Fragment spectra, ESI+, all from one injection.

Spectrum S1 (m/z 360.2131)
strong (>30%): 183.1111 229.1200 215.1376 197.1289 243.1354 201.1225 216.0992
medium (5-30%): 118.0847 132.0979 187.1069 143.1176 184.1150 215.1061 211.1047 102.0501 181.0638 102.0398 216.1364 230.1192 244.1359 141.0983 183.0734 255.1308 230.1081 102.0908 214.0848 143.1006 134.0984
Best ion formula, uncertain: C16H30N3O6+. This scan alone may not settle the call. Eluted at 3.3 min.
Structure candidates for C16H29N3O6 [M+H]+, most likely first: Val-Glu-Ile, CCC(C)C(NC(=O)C(CCC(=O)O)NC(=O)C(N)C(C)C)C(=O)O, p=0.05; Val-Glu-Leu, CC(C)CC(NC(=O)C(CCC(=O)O)NC(=O)C(N)C(C)C)C(=O)O, p=0.04; Asp-Ile-Ile, CCC(C)C(NC(=O)C(NC(=O)C(N)CC(=O)O)C(C)CC)C(=O)O, p=0.03; something else, p=0.88
Peak assignments: m/z 102.0908 C5H12NO+; m/z 118.0847 C5H12NO2+; m/z 143.1176 C7H15N2O+; m/z 181.0638 C13H9O+ loss of C3H21N3O5; m/z 183.1111 C9H15N2O2+ loss of C7H15NO4; m/z 187.1069 C8H15N2O3+ loss of C8H15NO3; m/z 197.1289 C10H17N2O2+ loss of C6H13NO4; m/z 201.1225 C9H17N2O3+ loss of C7H13NO3; m/z 214.0848 C13H12NO2+ loss of C3H18N2O4; m/z 215.1061 C14H15O2+ loss of C2H15N3O4; m/z 215.1376 C10H19N2O3+ loss of C6H11NO3; m/z 216.1364 C14H18NO+ loss of C2H12N2O5; m/z 255.1308 C12H19N2O4+ loss of C4H11NO2

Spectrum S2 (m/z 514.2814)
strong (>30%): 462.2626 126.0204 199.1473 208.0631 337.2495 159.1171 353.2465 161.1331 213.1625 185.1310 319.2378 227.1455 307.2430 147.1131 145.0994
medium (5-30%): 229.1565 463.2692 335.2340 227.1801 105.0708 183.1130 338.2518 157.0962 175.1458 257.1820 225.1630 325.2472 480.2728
Best ion formula, uncertain: C26H44NO7S+. Eluted at 3.7 min.
Peak assignments: m/z 105.0708 C8H9+; m/z 126.0204 C2H8NO3S+; m/z 145.0994 C11H13+; m/z 159.1171 C12H15+; m/z 161.1331 C12H17+; m/z 175.1458 C13H19+; m/z 185.1310 C14H17+; m/z 199.1473 C15H19+; m/z 208.0631 C7H14NO4S+; m/z 213.1625 C16H21+; m/z 225.1630 C17H21+; m/z 227.1455 C13H23OS+; m/z 229.1565 C16H21O+; m/z 319.2378 C24H31+ loss of C2H13NO7S; m/z 335.2340 C24H31O+ loss of C2H13NO6S; m/z 337.2495 C24H33O+ loss of C2H11NO6S

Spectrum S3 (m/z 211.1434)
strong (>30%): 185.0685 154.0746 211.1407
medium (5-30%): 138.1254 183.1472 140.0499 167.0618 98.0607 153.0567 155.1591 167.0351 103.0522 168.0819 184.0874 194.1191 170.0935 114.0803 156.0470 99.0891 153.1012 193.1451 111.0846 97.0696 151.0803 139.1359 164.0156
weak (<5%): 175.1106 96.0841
Best ion formula, uncertain: C11H19N2O2+. Much of the strong signal is not assigned to this ion. Eluted at 2.7 min.

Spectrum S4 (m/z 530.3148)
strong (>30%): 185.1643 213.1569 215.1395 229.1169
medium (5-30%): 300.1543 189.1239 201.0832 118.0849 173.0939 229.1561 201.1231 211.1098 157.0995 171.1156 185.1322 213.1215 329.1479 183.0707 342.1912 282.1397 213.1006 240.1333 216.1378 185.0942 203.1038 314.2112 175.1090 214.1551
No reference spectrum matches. No formula scored well. Fragments with one fitting formula: 118.0849 C5H12NO2+. Eluted at 2.8 min.

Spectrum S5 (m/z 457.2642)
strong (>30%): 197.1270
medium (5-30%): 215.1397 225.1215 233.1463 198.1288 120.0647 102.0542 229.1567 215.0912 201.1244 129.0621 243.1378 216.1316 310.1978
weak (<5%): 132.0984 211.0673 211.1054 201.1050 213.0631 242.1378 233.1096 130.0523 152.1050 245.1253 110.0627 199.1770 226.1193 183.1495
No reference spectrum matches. No formula scored well. Fragments with one fitting formula: 120.0647 C4H10NO3+, 102.0542 C4H8NO2+. Eluted at 3.2 min.

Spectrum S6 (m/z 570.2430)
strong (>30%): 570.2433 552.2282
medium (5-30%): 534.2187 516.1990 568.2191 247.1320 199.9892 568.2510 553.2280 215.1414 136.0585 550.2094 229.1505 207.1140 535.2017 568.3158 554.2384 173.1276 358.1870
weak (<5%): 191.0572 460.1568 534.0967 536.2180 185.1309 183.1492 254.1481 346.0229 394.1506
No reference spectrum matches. No formula scored well. Losses from the precursor: H2O to 552.2282, H2O + NH3 to 535.2017, 2 H2O to 534.2187. Eluted at 3.6 min.

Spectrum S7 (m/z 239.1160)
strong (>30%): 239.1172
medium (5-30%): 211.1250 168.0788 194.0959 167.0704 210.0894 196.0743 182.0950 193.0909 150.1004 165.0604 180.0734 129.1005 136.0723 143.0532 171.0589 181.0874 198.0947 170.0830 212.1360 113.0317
Best ion formula, uncertain: C15H15N2O+. This scan alone may not settle the call. Eluted at 2.5 min.

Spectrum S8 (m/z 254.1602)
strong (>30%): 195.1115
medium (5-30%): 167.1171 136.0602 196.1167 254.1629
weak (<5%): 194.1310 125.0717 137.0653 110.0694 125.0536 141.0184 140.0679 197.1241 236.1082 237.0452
Tentatively Verpacamide A, NC(N)=NCCCC1NC(=O)C2CCCN2C1=O or a related isomer (C11H19N5O2, [M+H]+). Likely class: Carboxylic acids and derivatives. Eluted at 0.5 min.
Structure candidates for C11H19N5O2 [M+H]+, most likely first: Verpacamide A, NC(N)=NCCCC1NC(=O)C2CCCN2C1=O, p=0.67; something else, p=0.33
Peak assignments: m/z 125.0717 C6H9N2O+ loss of C5H11N3O; m/z 136.0602 C5H6N5+ loss of C6H14O2; m/z 167.1171 C9H15N2O+ loss of C2H5N3O; m/z 195.1115 C10H15N2O2+ loss of CH5N3; m/z 254.1629 C11H20N5O2+ (precursor)

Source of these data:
Source given for the study: animalia
Mass spectrometer: maXis
Preparation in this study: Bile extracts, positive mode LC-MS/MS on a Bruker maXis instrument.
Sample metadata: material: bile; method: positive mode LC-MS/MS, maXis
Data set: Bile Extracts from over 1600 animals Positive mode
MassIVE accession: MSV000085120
